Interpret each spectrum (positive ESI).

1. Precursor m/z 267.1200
95.0860 6 C7H11+ (loss of C5H9NaO5)
123.0423 7 C5H8NaO2+ (loss of C7H12O3)
148.9222 5
175.9113 5
179.1046 9 C9H16NaO2+ (loss of C3H4O3)
197.9929 5
209.0786 32 C9H14NaO4+ (loss of C3H6O)
232.1878 6
249.1101 6 C12H18NaO4+ (loss of H2O)
267.1205 100 precursor
Ion formula C12H20NaO5+; adduct and structure open. A better scan would help confirm this. Estimated probability 0.92.

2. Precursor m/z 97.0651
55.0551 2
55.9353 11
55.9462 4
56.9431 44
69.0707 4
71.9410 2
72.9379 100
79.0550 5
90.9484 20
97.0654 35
Tentative composition C6H9O+. This spectrum alone may not be enough to confirm it. Some main peaks are unassigned, so the spectrum may be mixed.

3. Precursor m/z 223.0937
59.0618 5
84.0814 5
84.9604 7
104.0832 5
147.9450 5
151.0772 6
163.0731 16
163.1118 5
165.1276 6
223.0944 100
Precursor loses C2H4O2 to 163.0731. No formula scored well. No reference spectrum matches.

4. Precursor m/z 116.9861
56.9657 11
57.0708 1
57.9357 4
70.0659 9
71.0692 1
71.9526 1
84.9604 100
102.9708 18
Reads as inorganic or metal-containing ion. Estimated probability 0.80.

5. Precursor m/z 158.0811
70.0659 100 C4H8N+ pyrrolinium (proline/pyrrolidine immonium)
112.0761 85 C6H10NO+ (loss of CH2O2)
116.0710 32 C5H10NO2+ (loss of C2H2O)
140.0708 4
158.0814 12 precursor
[M+H]+ of C7H11NO3, probably N-acetylproline, CC(=O)N1CCCC1C(=O)O. Class: Carboxylic acids and derivatives. Estimated probability 0.82.
Chance of each structure for C7H11NO3 [M+H]+: N-acetylproline, CC(=O)N1CCCC1C(=O)O (82%); none of these (18%)

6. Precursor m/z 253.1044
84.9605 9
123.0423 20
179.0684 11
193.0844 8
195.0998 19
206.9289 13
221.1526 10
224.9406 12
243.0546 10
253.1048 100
Tentative composition C11H18NaO5+. This spectrum alone may not be enough to confirm it.

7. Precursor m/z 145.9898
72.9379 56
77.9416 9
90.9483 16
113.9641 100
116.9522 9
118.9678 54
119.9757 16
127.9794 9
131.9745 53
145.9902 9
Reads as inorganic or metal-containing ion. Estimated probability 0.80.

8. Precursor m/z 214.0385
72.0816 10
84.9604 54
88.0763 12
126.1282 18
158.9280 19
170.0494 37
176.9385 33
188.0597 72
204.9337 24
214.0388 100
Precursor loses CO2 to 170.0494. Low-mass fragments fit 88.0763 C4H10NO+, 72.0816 C4H10N+. No formula scored well. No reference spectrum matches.

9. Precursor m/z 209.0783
57.0708 4 C4H9+ (loss of C5H5NaO4)
84.9605 4
121.0624 4 C6H10NaO+ (loss of C3H4O3)
123.0808 4 C8H11O+ (loss of CH3NaO3)
126.1280 5
149.0598 2 C9H9O2+ (loss of H5NaO2)
151.0756 3 C9H11O2+ (loss of H3NaO2)
153.0912 3
193.1223 3
209.0787 100 precursor
Tentative composition C9H14NaO4+. This spectrum alone may not be enough to confirm it. Estimated probability 0.80.

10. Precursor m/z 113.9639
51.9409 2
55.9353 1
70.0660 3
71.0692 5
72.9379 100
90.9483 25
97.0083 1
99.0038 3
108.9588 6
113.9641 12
Reads as iron adduct ion (FeC2H4NO+). Estimated probability 0.97.

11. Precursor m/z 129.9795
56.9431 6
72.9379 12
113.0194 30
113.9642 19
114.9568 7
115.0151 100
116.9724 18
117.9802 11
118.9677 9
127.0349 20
Reads as inorganic or metal-containing ion. Estimated probability 0.80.

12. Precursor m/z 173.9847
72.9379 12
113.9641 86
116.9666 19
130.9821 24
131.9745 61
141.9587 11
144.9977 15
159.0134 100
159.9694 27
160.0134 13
Reads as inorganic or metal-containing ion. Estimated probability 0.80.

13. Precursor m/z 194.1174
58.0660 14 C3H8N+ (loss of C8H8O2)
59.0737 1
64.9781 1
84.9604 26
102.9708 6
107.0496 3 C7H7O+ (loss of C4H9NO)
120.9810 2
135.0443 44 C8H7O2+ (loss of C3H9N)
188.9244 1
194.1178 100 precursor
[M]+ of C11H16NO2; best candidate, uncertain: (4-carboxyphenyl)methyl-trimethylazanium, C[N+](C)(C)Cc1ccc(C(=O)O)cc1. Estimated probability 0.53.
Chance of each structure for C11H16NO2 [M]+: (4-carboxyphenyl)methyl-trimethylazanium, C[N+](C)(C)Cc1ccc(C(=O)O)cc1 (53%); (3-carboxyphenyl)methyl-trimethylazanium, C[N+](C)(C)Cc1cccc(C(=O)O)c1 (5%); none of these (42%)

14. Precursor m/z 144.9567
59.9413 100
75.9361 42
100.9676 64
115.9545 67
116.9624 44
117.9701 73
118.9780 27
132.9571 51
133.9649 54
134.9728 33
Reads as inorganic or metal-containing ion. Estimated probability 0.80.

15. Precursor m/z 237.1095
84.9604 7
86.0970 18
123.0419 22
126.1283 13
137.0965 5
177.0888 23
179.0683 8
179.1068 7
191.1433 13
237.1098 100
Precursor loses C2H4O2 to 177.0888. Low-mass fragments fit 137.0965 C9H13O+. No formula scored well. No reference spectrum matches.

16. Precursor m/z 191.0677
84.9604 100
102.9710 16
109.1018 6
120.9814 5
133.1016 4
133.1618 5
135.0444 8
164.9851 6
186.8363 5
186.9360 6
Ion formula C9H12NaO3+; adduct and structure open. This ion alone may not settle the call. Some main peaks are unassigned, so the spectrum may be mixed.

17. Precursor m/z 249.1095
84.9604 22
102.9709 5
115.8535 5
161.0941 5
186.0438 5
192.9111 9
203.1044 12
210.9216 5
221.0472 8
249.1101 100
Ion formula C12H18NaO4+; adduct and structure open. This ion alone may not settle the call.

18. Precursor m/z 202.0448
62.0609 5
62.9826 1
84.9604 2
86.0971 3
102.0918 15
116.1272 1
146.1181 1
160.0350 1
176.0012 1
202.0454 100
No formula scored well. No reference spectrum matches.

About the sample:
Acquired on: Q Exactive
Study design: Chemical standards were run individually in a 96-well plate to build reference MS/MS spectra for a GNPS library (MSMS-Chooser workflow). Each well holds one commercial compound; there is no biological comparison.
Preparation in this study: Commercial chemical standards in 96-well plate, positive-mode ESI, Q Exactive Orbitrap LC-MS/MS.
This injection: run type: standard; material: N-ACETYLPROLINE; method: positive ESI, Q Exactive Orbitrap
Title: MSMS-Chooser - GNPS00005
